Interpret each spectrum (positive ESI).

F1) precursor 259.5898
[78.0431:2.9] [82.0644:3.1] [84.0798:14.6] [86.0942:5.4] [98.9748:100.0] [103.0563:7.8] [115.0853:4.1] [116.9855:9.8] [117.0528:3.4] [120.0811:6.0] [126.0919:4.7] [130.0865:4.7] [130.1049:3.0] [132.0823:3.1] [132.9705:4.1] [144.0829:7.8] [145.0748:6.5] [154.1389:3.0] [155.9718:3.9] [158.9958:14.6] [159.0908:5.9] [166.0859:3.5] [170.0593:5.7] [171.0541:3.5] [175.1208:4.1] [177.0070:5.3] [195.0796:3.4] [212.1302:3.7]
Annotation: No formula scored well. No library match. Eluted at 1.9 min.

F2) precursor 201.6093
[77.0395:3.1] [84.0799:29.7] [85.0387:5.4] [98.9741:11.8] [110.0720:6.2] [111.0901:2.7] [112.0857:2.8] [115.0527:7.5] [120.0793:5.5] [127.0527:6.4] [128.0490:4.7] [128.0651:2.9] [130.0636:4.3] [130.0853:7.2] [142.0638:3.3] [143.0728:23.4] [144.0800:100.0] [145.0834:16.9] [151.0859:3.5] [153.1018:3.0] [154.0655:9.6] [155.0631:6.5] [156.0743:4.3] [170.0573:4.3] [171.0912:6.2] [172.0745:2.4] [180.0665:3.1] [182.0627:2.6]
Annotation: No formula scored well. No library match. Eluted at 2.1 min.

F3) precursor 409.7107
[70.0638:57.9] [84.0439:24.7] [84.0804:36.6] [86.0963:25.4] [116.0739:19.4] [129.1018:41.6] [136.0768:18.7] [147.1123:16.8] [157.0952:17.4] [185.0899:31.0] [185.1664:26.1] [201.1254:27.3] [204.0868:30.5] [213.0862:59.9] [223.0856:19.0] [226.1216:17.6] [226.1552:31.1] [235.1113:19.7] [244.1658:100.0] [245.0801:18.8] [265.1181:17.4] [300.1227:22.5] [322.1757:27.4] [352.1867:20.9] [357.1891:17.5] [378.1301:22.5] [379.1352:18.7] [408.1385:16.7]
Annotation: Small ions: 86.0963 C5H12N+, 84.0804 C5H10N+, 84.0439 C4H6NO+, 70.0638 C4H8N+. Possible markers: 86.0963 (leucine or isoleucine immonium), 84.0804 (lysine or pipecolate immonium), 84.0439 (glutamate or glutamine fragment). No formula scored well. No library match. Eluted at 2.3 min.

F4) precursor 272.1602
[70.0648:46.9](C4H8N+) [84.0435:70.0](C4H6NO+) [84.0802:100.0](C5H10N+) [86.0954:21.3](C5H12N+) [96.0428:6.9](C5H6NO+) [101.1072:6.0](C5H13N2+) [102.0540:20.0](C4H8NO2+) [110.0716:5.9](C5H8N3+) [113.0694:11.4](C5H9N2O+) [120.0804:10.8](C8H10N+) [127.0863:38.2](C6H11N2O+) [129.1019:99.0](C6H13N2O+) [130.0850:5.5](C6H12NO2+) [139.0890:6.2] [141.0649:21.0](C6H9N2O2+) [144.0816:19.6] [145.0931:6.0] [147.1131:15.6](C6H15N2O2+) [155.0814:11.5](C7H11N2O2+) [169.0607:8.6](C7H9N2O3+) [170.0583:5.9] [179.1270:15.5](C8H19O4+ loss of C4H3N3) [197.1651:6.0](C11H21N2O+ loss of CHNO3) [223.0860:11.7] [226.1561:15.3] [243.1666:6.1] [260.1979:21.5] [261.2002:9.3]
Annotation: Ion formula probably C12H22N3O4+. Estimated probability 0.50. Eluted at 2.3 min.

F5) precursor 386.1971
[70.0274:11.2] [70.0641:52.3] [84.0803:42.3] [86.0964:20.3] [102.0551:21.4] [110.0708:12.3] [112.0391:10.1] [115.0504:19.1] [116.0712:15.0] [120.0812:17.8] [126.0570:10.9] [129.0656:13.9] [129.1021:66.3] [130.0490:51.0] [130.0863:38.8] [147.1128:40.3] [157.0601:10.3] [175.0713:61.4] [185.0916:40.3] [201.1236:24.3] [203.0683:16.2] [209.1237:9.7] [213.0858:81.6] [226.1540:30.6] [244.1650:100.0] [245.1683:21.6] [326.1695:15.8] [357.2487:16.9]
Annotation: Small ions: 130.0863 C6H12NO2+, 130.0490 C5H8NO3+, 120.0812 C8H10N+, 116.0712 C5H10NO2+, 112.0391 C5H6NO2+, 102.0551 C4H8NO2+, 86.0964 C5H12N+, 84.0803 C5H10N+, 70.0641 C4H8N+, 70.0274 C3H4NO+. Possible markers: 120.0812 (phenylalanine immonium), 86.0964 (leucine or isoleucine immonium), 84.0803 (lysine or pipecolate immonium). No formula scored well. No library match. Eluted at 2.4 min.

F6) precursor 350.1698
[70.0629:18.6] [84.0797:31.9](C5H10N+) [86.0960:24.0](C5H12N+) [95.0606:12.3](C5H7N2+) [110.0725:12.1] [115.0863:9.9](C5H11N2O+) [116.0704:20.1](C5H10NO2+) [120.0804:92.2](C8H10N+) [127.0847:17.3] [129.1019:62.9](C6H13N2O+) [136.0777:14.0] [138.0714:9.5] [141.1011:10.3](C7H13N2O+) [166.0663:12.5] [169.0803:9.4](C4H13N2O5+) [173.1331:10.1] [185.1705:10.7] [203.1025:100.0](C8H15N2O4+) [204.1094:18.8] [207.1176:13.3] [208.1210:9.5] [217.1322:11.5](C13H17N2O+) [223.0847:14.7](C14H11N2O+) [239.0838:13.5] [240.1343:12.3](C11H18N3O3+) [263.0910:11.7](C14H15O5+ loss of C3H9N3) [263.1449:14.4] [311.1793:12.6]
Annotation: Likely formula C17H23N3O5 ([M+H]+, ion C17H24N3O5+). Estimated probability 0.76. Eluted at 2.5 min.
Candidates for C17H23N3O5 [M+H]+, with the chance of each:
- Phe-Ser-Pro, NC(Cc1ccccc1)C(=O)NC(CO)C(=O)N1CCCC1C(=O)O, p=0.21
- Ser-Phe-Pro, NC(CO)C(=O)NC(Cc1ccccc1)C(=O)N1CCCC1C(=O)O, p=0.11
- other, p=0.68

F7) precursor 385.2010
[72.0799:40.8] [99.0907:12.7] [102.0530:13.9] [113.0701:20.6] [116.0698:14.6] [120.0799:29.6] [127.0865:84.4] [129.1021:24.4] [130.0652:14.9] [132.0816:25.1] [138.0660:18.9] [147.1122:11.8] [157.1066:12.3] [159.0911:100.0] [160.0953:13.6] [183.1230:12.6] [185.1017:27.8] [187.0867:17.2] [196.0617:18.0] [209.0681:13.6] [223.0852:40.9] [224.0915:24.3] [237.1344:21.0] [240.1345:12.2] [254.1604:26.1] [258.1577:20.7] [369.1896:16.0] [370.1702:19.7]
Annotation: Small ions: 130.0652 C9H8N+, 120.0799 C8H10N+, 116.0698 C5H10NO2+, 113.0701 C5H9N2O+, 99.0907 C5H11N2+, 72.0799 C4H10N+. Possible markers: 120.0799 (phenylalanine immonium). No formula scored well. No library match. Eluted at 2.6 min.

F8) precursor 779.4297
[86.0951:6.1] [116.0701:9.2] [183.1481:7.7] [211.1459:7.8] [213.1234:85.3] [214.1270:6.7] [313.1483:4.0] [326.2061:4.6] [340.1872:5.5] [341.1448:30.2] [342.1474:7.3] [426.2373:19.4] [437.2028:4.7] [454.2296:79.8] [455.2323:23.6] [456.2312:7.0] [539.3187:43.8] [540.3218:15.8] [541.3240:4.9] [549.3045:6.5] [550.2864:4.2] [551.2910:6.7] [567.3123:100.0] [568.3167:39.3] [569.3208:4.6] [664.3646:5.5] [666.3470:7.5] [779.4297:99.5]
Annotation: Small ions: 116.0701 C5H10NO2+, 86.0951 C5H12N+. No formula scored well. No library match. Eluted at 2.7 min.

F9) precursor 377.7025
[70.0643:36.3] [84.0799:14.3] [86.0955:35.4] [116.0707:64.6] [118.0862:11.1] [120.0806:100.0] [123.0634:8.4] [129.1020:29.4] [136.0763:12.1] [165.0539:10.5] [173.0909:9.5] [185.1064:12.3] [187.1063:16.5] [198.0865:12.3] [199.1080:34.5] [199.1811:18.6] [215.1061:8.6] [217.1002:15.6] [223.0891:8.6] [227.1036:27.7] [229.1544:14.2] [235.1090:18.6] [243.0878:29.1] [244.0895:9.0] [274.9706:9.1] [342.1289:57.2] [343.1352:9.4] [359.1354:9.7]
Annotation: Small ions: 136.0763 C8H10NO+, 120.0806 C8H10N+, 118.0862 C5H12NO2+, 116.0707 C5H10NO2+, 86.0955 C5H12N+, 84.0799 C5H10N+, 70.0643 C4H8N+. Possible markers: 120.0806 (phenylalanine immonium), 86.0955 (leucine or isoleucine immonium), 70.0643 (proline immonium). No formula scored well. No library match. Eluted at 2.8 min.

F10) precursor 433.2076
[70.0637:16.2](C4H8N+) [72.0826:13.5] [84.0458:13.6] [86.0951:12.5](C5H12N+) [102.0550:12.7](C4H8NO2+) [120.0804:14.8](C8H10N+) [129.1018:14.8](C6H13N2O+) [130.0638:15.2](C9H8N+) [148.0594:17.1](C5H10NO4+) [157.1343:13.2] [159.0914:27.0](C10H11N2+) [173.0928:11.2](C10H11N3+•) [177.0885:9.3] [188.0705:100.0](C11H10NO2+) [189.0730:14.5] [201.1238:37.5](C9H17N2O3+) [202.1262:11.3] [205.0955:17.9](C11H13N2O2+) [206.1017:9.5](C8H16NO5+) [223.0889:22.5] [227.1059:10.5](C15H15O2+) [229.1156:13.8](C10H17N2O4+) [229.1549:9.0](C11H21N2O3+) [263.1346:8.6](C9H19N4O5+) [270.1287:11.1] [316.1289:29.9](C16H18N3O4+) [341.1450:10.9](C14H21N4O6+ loss of C7H8) [342.1408:8.9](C18H20N3O4+ loss of C3H9NO2)
Annotation: Ion formula probably C21H29N4O6+. Estimated probability 0.61. Eluted at 2.9 min.
Candidates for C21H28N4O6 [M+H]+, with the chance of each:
- CC(C)C(N)C(=O)NC(CCC(=O)O)C(=O)NC(Cc1c[nH]c2ccccc12)C(=O)O, p=0.10
- CC(C)C(NC(=O)C(N)CCC(=O)O)C(=O)NC(Cc1c[nH]c2ccccc12)C(=O)O, p=0.09
- CCC(C)C(N)C(=O)NC(CC(=O)O)C(=O)NC(Cc1c[nH]c2ccccc12)C(=O)O, p=0.05
- CC(C)CC(N)C(=O)NC(CC(=O)O)C(=O)NC(Cc1c[nH]c2ccccc12)C(=O)O, p=0.05
- other, p=0.71

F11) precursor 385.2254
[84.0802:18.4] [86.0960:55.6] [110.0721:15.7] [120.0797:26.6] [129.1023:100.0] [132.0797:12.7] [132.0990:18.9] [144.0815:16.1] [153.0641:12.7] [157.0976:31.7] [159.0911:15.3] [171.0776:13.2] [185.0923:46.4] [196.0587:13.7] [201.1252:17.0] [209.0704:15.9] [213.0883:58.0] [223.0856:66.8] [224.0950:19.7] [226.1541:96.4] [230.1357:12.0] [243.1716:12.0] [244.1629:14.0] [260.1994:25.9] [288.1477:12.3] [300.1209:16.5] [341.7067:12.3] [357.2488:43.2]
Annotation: Small ions: 132.0797 C9H10N+, 129.1023 C6H13N2O+, 120.0797 C8H10N+, 86.0960 C5H12N+, 84.0802 C5H10N+. Possible markers: 120.0797 (phenylalanine immonium), 86.0960 (leucine or isoleucine immonium), 84.0802 (lysine or pipecolate immonium). No formula scored well. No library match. Eluted at 3.0 min.

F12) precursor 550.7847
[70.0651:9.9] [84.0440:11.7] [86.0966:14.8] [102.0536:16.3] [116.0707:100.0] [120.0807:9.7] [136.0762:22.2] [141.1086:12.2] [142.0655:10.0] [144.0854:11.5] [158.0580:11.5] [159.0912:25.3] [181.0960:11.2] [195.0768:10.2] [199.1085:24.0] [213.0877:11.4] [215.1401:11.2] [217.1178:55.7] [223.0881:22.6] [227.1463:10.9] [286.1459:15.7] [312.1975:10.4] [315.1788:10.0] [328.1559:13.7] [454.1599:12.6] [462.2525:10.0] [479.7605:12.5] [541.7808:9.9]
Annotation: Small ions: 142.0655 C10H8N+, 136.0762 C8H10NO+, 120.0807 C8H10N+, 116.0707 C5H10NO2+, 102.0536 C4H8NO2+, 86.0966 C5H12N+, 84.0440 C4H6NO+, 70.0651 C4H8N+. Possible markers: 136.0762 (tyrosine immonium). No formula scored well. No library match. Eluted at 3.0 min.

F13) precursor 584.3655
[86.0953:34.8](C5H12N+) [116.0706:29.0](C5H10NO2+) [129.1019:8.8](C6H13N2O+) [132.0738:8.3] [175.1145:7.2] [199.1810:78.6](C11H23N2O+) [211.0898:8.8] [212.1039:13.6] [215.1400:26.9](C13H17N3+•) [223.0897:13.6] [225.1217:9.5](C11H17N2O3+) [227.1750:100.0](C12H23N2O2+) [229.1556:24.2](C14H19N3+•) [243.1318:21.9](C11H19N2O4+) [244.1332:8.0] [263.1390:13.8](C14H19N2O3+) [277.1526:9.0](C15H21N2O3+) [282.0752:8.0] [286.1856:9.8](C12H24N5O3+) [356.2166:85.6](C17H30N3O5+) [357.2207:8.9] [399.1964:11.8](C18H29N3O7+•) [441.3162:7.8] [467.2227:9.9] [469.3023:16.9](C23H41N4O6+) [478.7440:10.3] [538.2254:9.2] [539.2346:8.9]
Annotation: Ion formula probably C28H50N5O8+. Estimated probability 0.56. Eluted at 3.5 min.
Candidates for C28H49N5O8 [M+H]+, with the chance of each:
- CCC(C)C(NC(=O)C(CC(C)C)NC(=O)C(CC(C)C)NC(=O)C(N)CCC(=O)O)C(=O)N1CCCC1C(=O)O (in silico), p=0.09
- CCC(C)C(NC(=O)C(CCC(=O)O)NC(=O)C(CC(C)C)NC(=O)C(N)CC(C)C)C(=O)N1CCCC1C(=O)O (in silico), p=0.03
- other, p=0.88

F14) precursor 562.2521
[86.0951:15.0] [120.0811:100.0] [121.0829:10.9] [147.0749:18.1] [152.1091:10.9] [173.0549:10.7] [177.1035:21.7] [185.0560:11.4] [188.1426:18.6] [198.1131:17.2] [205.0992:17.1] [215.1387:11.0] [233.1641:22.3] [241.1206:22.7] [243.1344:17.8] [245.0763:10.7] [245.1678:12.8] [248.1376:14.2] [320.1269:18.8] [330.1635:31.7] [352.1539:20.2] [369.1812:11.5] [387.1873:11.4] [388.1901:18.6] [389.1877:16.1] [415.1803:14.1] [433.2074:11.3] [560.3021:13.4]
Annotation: Losses from the precursor: C5H7NO3 to 433.2074. Small ions: 147.0749 C5H11N2O3+, 120.0811 C8H10N+, 86.0951 C5H12N+. Possible markers: 120.0811 (phenylalanine immonium). No formula scored well. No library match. Eluted at 4.1 min.

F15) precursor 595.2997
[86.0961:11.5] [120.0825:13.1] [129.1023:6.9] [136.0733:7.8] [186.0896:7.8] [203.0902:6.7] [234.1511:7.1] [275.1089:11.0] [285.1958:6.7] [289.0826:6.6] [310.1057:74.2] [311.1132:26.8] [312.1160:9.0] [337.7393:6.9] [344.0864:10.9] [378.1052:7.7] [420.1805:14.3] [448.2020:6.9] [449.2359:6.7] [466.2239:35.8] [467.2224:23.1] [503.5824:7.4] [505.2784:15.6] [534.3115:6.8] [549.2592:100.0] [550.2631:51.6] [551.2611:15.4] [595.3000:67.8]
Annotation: Losses from the precursor: C2H6O to 549.2592. Small ions: 129.1023 C6H13N2O+, 86.0961 C5H12N+. No formula scored well. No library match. Eluted at 4.1 min.

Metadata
Sample origin: Pseudomonas aeruginosa
Mass spectrometer: impact
Medium: ASMDM artificial sputum medium
Strain: PAO1
Porcine gastric mucin % w/v: 1
Setting: static 24-well plate, 37 C
Time: 72 h
Data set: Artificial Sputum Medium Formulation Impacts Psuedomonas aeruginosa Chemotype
